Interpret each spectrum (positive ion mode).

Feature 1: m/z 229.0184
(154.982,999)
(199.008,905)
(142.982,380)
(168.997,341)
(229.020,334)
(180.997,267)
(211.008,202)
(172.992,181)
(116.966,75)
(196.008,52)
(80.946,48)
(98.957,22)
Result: Losses from the precursor: H2O to 211.008, CH2O to 199.008, C2H4O2 to 168.997. Eluted at 91 s.

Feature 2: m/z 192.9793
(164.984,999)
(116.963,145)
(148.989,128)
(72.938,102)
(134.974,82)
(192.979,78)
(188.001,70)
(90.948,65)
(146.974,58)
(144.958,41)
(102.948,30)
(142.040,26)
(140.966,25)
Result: Likely inorganic or metal-containing ion. Estimated probability 0.80. Eluted at 101 s.

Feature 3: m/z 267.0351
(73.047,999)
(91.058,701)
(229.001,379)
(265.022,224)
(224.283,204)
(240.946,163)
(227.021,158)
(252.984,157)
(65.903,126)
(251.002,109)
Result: Likely siloxane background ion. This scan alone may not settle the call. Estimated probability 0.93. Eluted at 104 s.

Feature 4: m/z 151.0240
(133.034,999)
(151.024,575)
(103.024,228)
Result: Likely inorganic or metal-containing ion. This scan alone may not settle the call. Estimated probability 0.78. Eluted at 99 s.

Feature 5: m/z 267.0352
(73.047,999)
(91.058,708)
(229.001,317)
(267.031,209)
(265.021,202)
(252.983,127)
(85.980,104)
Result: Likely siloxane background ion. This scan alone may not settle the call. Estimated probability 0.93. Eluted at 86 s.

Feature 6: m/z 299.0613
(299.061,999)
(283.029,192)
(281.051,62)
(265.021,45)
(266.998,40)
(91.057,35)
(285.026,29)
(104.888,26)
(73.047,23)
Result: Likely metal adduct ion. Estimated probability 0.52. Eluted at 100 s.

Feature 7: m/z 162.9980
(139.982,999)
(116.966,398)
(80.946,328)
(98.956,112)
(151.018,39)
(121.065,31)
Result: Likely inorganic or metal-containing ion. Estimated probability 0.80. Eluted at 102 s.

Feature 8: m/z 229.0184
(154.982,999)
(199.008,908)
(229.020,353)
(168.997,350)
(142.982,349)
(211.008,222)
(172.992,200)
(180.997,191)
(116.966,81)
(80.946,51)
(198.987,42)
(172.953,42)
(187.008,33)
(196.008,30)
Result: Losses from the precursor: H2O to 211.008, CH2O to 199.008, C2H4O2 to 168.997. Eluted at 101 s.

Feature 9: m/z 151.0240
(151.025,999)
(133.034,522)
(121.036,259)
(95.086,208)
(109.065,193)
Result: Likely inorganic or metal-containing ion. This scan alone may not settle the call. Estimated probability 0.78. Eluted at 94 s.

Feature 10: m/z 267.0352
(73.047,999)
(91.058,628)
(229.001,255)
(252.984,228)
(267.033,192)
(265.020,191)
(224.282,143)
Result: Likely siloxane background ion. This scan alone may not settle the call. Estimated probability 0.93. Eluted at 98 s.

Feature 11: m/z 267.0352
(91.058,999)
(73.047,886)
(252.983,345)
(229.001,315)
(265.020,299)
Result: Likely siloxane background ion. This scan alone may not settle the call. Estimated probability 0.93. Eluted at 92 s.

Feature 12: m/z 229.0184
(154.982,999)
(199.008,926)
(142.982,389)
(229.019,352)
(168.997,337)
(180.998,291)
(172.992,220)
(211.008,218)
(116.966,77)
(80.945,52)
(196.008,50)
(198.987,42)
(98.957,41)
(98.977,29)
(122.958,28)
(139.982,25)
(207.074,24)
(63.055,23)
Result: Losses from the precursor: H2O to 211.008, CH2O to 199.008, C2H4O2 to 168.997. Eluted at 96 s.

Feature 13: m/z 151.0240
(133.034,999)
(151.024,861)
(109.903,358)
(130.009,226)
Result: Likely inorganic or metal-containing ion. This scan alone may not settle the call. Estimated probability 0.76. Eluted at 88 s.

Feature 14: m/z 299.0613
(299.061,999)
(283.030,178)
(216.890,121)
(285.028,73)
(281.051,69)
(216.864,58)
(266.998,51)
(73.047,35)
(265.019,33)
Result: Likely metal adduct ion. Estimated probability 0.52. Eluted at 94 s.

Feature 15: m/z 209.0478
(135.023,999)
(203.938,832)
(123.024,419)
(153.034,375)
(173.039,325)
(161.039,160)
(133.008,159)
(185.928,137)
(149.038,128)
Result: Probably not a sample metabolite as such: calcium adduct ion, CaC9H13O3+. Estimated probability 0.57. Eluted at 102 s.

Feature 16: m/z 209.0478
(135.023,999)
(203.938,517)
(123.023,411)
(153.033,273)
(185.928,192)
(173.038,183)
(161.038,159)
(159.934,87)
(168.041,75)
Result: Probably not a sample metabolite as such: calcium adduct ion, CaC9H13O3+. This scan alone may not settle the call. Estimated probability 0.70. Eluted at 91 s.

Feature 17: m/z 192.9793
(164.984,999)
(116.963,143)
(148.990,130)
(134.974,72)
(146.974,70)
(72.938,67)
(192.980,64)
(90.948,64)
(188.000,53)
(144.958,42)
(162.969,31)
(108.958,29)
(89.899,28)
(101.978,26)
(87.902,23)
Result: Likely inorganic or metal-containing ion. Estimated probability 0.80. Eluted at 95 s.

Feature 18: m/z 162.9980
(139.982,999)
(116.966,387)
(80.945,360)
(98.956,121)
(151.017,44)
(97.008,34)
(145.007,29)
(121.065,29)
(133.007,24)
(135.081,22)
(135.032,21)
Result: Likely inorganic or metal-containing ion. Estimated probability 0.80. Eluted at 91 s.

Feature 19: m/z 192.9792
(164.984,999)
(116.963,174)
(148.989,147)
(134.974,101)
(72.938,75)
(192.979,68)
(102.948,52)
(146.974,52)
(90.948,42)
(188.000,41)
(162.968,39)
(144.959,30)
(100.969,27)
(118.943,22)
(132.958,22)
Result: Likely inorganic or metal-containing ion. Estimated probability 0.80. Eluted at 90 s.

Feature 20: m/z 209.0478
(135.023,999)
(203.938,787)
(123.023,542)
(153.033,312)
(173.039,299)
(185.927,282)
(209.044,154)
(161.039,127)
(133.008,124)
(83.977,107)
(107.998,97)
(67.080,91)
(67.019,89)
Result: Probably not a sample metabolite as such: calcium adduct ion, CaC9H13O3+. This scan alone may not settle the call. Estimated probability 0.70. Eluted at 86 s.

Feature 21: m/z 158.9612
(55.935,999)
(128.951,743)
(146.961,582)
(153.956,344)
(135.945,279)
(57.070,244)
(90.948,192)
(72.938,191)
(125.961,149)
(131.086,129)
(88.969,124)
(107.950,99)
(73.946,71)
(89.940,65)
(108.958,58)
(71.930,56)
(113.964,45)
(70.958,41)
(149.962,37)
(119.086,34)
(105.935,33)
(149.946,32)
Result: Likely inorganic or metal-containing ion. Estimated probability 0.80. Eluted at 100 s.

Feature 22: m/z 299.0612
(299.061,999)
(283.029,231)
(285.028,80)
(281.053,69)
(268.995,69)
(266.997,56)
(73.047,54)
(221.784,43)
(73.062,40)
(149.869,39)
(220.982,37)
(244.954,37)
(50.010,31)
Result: Likely metal adduct ion. Estimated probability 0.52. Eluted at 89 s.

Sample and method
Instrument: Q Exactive HF
Study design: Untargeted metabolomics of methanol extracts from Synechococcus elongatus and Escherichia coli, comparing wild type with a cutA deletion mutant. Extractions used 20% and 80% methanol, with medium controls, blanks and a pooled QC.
Run type: blank
Title: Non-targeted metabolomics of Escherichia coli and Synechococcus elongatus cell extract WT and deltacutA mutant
